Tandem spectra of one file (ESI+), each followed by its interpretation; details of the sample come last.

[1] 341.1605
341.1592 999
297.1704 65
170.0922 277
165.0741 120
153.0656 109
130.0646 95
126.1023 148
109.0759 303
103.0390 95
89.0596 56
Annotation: Ion C18H21N4O3+, likely [M+H]+ of C18H20N4O3; structure open. Confidence 0.75. Retention time: 2.3 min.
Chance of each structure for C18H20N4O3 [M+H]+: Cn1cnc(CC(NC(=O)CCn2ccc3ccccc32)C(=O)O)c1: 29%; other: 71%
Peak assignments: 103.0390 = C4H7O3+; 109.0759 = C6H9N2+; 126.1023 = C6H12N3+; 130.0646 = C9H8N+; 153.0656 = C7H9N2O2+; 170.0922 = C7H12N3O2+; 297.1704 = C17H21N4O+; 341.1592 = C18H21N4O3+ precursor

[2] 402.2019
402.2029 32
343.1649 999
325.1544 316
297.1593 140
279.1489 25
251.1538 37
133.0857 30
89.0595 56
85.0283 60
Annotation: Ion C21H28N3O5+, likely [M+H]+ of C21H27N3O5; structure open. Confidence 0.80. Retention time: 3.7 min.
Peak assignments: 85.0283 = C4H5O2+; 297.1593 = C18H21N2O2+; 325.1544 = C19H21N2O3+; 343.1649 = C19H23N2O4+; 402.2029 = C21H28N3O5+ precursor

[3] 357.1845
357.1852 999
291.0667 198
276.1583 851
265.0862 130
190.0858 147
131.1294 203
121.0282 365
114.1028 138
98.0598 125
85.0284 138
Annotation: Low-mass fragments fit 131.1294 C5H15N4+, 114.1028 C5H12N3+, 98.0598 C5H8NO+, 85.0284 C4H5O2+. Retention time: 2.2 min.

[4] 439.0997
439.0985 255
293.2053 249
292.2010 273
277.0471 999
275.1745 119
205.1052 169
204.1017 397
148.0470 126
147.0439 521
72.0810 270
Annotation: Ion C21H20NaO9+, likely [M+Na]+ of C21H20O9; structure open. Retention time: 2.8 min.

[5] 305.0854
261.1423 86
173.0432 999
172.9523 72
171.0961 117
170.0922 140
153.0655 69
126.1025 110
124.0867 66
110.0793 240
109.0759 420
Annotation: Precursor loses C5H8O4 to 173.0432. Low-mass fragments fit 170.0922 C7H12N3O2+, 153.0655 C7H9N2O2+, 126.1025 C6H12N3+, 124.0867 C6H10N3+, 109.0759 C6H9N2+. Retention time: 0.5 min.

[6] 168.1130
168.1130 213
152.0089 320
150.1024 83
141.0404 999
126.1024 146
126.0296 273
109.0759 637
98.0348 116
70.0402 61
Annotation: The ion is C8H14N3O+. A better scan would help confirm this. Some main peaks are unassigned, so the spectrum may be mixed. Retention time: 0.3 min.

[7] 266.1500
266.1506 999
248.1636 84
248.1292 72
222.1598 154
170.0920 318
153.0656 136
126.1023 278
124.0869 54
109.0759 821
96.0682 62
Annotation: Best ion formula, uncertain: C13H20N3O3+. This ion alone may not settle the call. Confidence 0.59. Retention time: 0.7 min.
Peak assignments: 109.0759 = C6H9N2+; 124.0869 = C6H10N3+; 126.1023 = C6H12N3+; 153.0656 = C7H9N2O2+; 170.0920 = C7H12N3O2+; 222.1598 = C12H20N3O+; 266.1506 = C13H20N3O3+ precursor

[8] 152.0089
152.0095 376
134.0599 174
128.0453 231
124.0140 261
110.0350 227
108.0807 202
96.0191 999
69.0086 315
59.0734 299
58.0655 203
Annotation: The ion is C5H2N3O3+. This ion alone may not settle the call. Retention time: 0.4 min.

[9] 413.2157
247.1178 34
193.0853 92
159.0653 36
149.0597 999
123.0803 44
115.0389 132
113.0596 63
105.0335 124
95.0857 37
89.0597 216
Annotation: Best ion formula, uncertain: C21H33O8+. This ion alone may not settle the call. Confidence 0.52. Retention time: 4.5 min.
Peak assignments: 89.0597 = C4H9O2+; 105.0335 = C7H5O+; 113.0596 = C6H9O2+; 115.0389 = C5H7O3+; 123.0803 = C8H11O+; 149.0597 = C9H9O2+; 193.0853 = C11H13O3+

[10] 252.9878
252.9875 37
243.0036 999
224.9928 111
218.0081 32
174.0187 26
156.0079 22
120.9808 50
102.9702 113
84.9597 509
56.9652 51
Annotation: Reads as calcium adduct ion (CaC6H5N4O5+). Confidence 0.62. Retention time: 0.3 min.

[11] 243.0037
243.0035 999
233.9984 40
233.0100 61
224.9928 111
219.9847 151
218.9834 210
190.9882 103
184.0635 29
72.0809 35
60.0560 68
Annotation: Precursor loses H2O to 224.9928. Retention time: 0.3 min.

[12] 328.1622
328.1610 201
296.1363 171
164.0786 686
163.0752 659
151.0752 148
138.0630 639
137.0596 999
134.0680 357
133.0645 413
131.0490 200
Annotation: The ion is C20H23O4+. What was isolated is the M+1 isotope of that ion. Confidence 0.97. Retention time: 3.1 min.

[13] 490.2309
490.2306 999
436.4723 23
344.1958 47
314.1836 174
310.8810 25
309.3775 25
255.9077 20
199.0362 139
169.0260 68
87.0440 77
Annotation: Best ion formula, uncertain: C26H33N3NaO5+. Confidence 0.65. Retention time: 2.9 min.
Peak assignments: 87.0440 = C4H7O2+; 169.0260 = C9H6NaO2+; 199.0362 = C10H8NaO3+; 314.1836 = C16H25N3NaO2+; 490.2306 = C26H33N3NaO5+ precursor

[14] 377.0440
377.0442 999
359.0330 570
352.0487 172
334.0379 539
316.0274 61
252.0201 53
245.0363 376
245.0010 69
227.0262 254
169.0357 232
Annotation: Precursor loses H2O to 359.0330, HNCO to 334.0379, C5H8O4 to 245.0010. Retention time: 0.4 min.

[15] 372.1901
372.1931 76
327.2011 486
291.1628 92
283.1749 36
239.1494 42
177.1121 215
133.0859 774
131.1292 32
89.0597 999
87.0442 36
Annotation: Low-mass fragments fit 133.0859 C6H13O3+, 89.0597 C4H9O2+. Commonly read as 133.0859 (polyethylene glycol unit), 89.0597 (polyethylene glycol unit), though other structures fit. Retention time: 2.2 min.

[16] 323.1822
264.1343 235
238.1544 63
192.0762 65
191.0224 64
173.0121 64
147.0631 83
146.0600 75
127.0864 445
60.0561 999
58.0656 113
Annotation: Best ion formula, uncertain: C14H23N6O3+. Confidence 0.58. Retention time: 0.5 min.
Peak assignments: 58.0656 = C3H8N+; 127.0864 = C6H11N2O+; 146.0600 = C9H8NO+; 192.0762 = C9H10N3O2+; 238.1544 = C12H20N3O2+; 264.1343 = C13H18N3O3+

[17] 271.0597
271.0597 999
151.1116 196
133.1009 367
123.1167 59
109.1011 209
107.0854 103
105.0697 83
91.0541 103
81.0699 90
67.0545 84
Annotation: The ion is C15H11O5+. A better scan would help confirm this. Retention time: 3.8 min.

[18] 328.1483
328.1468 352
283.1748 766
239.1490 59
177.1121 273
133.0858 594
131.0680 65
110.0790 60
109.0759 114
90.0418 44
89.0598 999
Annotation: Ion C17H19N4O3+, likely [M+H]+ of C17H18N4O3; structure open. What was isolated is the M+1 isotope of that ion. Confidence 0.90. Retention time: 1.5 min.

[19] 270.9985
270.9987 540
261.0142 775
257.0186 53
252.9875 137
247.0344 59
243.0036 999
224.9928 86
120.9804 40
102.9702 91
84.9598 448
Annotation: Reads as calcium adduct ion (CaC6H7N4O6+). Confidence 0.55. Retention time: 0.3 min.

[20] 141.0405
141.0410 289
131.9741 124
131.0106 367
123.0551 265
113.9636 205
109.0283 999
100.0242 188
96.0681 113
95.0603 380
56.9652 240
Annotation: The ion is C4H5N4O2+. May be an in-source fragment. Retention time: 0.4 min.

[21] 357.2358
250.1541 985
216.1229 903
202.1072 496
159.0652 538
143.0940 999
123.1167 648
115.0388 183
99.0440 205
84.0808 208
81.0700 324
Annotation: Low-mass fragments fit 123.1167 C9H15+, 115.0388 C5H7O3+, 99.0440 C5H7O2+, 84.0808 C5H10N+, 81.0700 C6H9+. Commonly read as 84.0808 (lysine or pipecolate immonium), though other structures fit. Retention time: 3.2 min.

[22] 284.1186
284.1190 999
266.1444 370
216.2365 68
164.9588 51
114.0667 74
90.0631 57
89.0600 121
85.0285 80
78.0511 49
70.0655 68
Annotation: Low-mass fragments fit 70.0655 C4H8N+. Commonly read as 70.0655 (proline immonium), though other structures fit. Retention time: 2.5 min.

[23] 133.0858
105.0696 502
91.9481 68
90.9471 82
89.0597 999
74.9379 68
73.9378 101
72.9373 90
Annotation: Ion C6H13O3+, likely [M+H]+ of C6H12O3; structure open. Confidence 0.86. Retention time: 0.8 min.
Chance of each structure: Paraldehyde, CC1OC(C)OC(C)O1 as [M+H]+: 38%; 9-Crown-3, C1COCCOCCO1 as [M+H]+: 12%; Triethylene glycol, OCCOCCOCCO as [M+H-H2O]+: 7%; other: 43%
Peak assignments: 89.0597 = C4H9O2+

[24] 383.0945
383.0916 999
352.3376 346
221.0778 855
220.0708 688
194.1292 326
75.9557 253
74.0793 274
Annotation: Best ion formula, uncertain: C15H20NaO10+. Confidence 0.60. Retention time: 1.4 min.
Peak assignments: 194.1292 = C12H18O2+•; 220.0708 = C10H13NaO4+•; 221.0778 = C10H14NaO4+; 383.0916 = C15H20NaO10+ precursor

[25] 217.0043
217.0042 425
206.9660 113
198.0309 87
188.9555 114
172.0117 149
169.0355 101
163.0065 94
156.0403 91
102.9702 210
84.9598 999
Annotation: Unknown. Retention time: 0.3 min.

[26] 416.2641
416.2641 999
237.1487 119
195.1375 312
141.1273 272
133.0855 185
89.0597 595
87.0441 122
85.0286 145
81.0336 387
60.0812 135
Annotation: Best ion formula, uncertain: C21H38NO7+. Confidence 0.56. Retention time: 3.3 min.
Peak assignments: 60.0812 = C3H10N+; 81.0336 = C5H5O+; 85.0286 = C4H5O2+; 87.0441 = C4H7O2+; 89.0597 = C4H9O2+; 133.0855 = C6H13O3+; 141.1273 = C9H17O+; 195.1375 = C12H19O2+; 237.1487 = C14H21O3+; 416.2641 = C21H38NO7+ precursor

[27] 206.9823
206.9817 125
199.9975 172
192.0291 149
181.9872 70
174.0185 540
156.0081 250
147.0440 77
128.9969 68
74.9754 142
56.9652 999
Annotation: Reads as calcium adduct ion (CaC5H3N4O3+). Confidence 0.68. Retention time: 0.4 min.

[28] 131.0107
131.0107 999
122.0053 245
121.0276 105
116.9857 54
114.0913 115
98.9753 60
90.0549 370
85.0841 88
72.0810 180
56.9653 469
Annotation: No confident match or formula. Retention time: 0.3 min.

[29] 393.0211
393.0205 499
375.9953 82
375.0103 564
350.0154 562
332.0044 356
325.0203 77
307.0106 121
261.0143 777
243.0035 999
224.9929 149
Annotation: Likely metal adduct ion. Confidence 0.58. Retention time: 0.4 min.

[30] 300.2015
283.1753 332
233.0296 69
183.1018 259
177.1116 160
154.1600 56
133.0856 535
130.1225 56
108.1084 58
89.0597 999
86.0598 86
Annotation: Likely Hexaethylene glycol, OCCOCCOCCOCCOCCOCCO (C12H26O7, [M+NH4]+). Likely class: Organooxygen compounds. Confidence 0.89. Retention time: 1.5 min.
Chance of each structure for C12H26O7 [M+NH4]+: Hexaethylene glycol, OCCOCCOCCOCCOCCOCCO: 89%; other: 11%
Peak assignments: 89.0597 = C4H9O2+ (piece *CCOCCO); 133.0856 = C6H13O3+ (piece *CCOCCOCCO); 183.1018 = C10H15O3+; 283.1753 = C12H27O7+

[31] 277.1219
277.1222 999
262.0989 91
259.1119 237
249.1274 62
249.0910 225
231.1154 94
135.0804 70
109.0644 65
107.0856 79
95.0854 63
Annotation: Precursor loses H2O to 259.1119, CO to 249.1274, C2H4 to 249.0910, CH2O2 to 231.1154. Low-mass fragments fit 109.0644 C7H9O+, 107.0856 C8H11+, 95.0854 C7H11+. Retention time: 3.1 min.

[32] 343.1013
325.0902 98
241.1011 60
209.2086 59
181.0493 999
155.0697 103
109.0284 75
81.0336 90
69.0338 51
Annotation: [M+H-H2O]+ of C15H20O10; a weak lead is COc1cc(C(=O)OCC2OC(O)C(O)C(O)C2O)cc(OC)c1O or something close to it. Confidence 0.52. Retention time: 1.4 min.
Chance of each structure for C15H20O10 [M+H-H2O]+: COc1cc(C(=O)OCC2OC(O)C(O)C(O)C2O)cc(OC)c1O: 35%; Benzoic acid + 1O, 2MeO, O-Hex, COc1cc(C(=O)OC2OC(CO)C(O)C(O)C2O)cc(OC)c1O: 5%; other: 60%
Peak assignments: 69.0338 = C4H5O+; 81.0336 = C5H5O+; 109.0284 = C6H5O2+; 155.0697 = C8H11O3+; 181.0493 = C9H9O4+

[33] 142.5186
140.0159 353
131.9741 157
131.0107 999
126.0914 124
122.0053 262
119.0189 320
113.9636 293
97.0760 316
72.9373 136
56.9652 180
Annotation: Unknown. Retention time: 0.4 min.

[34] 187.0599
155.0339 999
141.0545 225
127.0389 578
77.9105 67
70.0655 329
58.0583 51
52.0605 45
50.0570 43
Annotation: Precursor loses CH4O to 155.0339, CH2O2 to 141.0545, C2H4O2 to 127.0389. Low-mass fragments fit 155.0339 C7H7O4+, 141.0545 C7H9O3+, 127.0389 C6H7O3+. Retention time: 1.7 min.

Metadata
Source given for the study: environmental samples
MS platform: Q Exactive
Preparation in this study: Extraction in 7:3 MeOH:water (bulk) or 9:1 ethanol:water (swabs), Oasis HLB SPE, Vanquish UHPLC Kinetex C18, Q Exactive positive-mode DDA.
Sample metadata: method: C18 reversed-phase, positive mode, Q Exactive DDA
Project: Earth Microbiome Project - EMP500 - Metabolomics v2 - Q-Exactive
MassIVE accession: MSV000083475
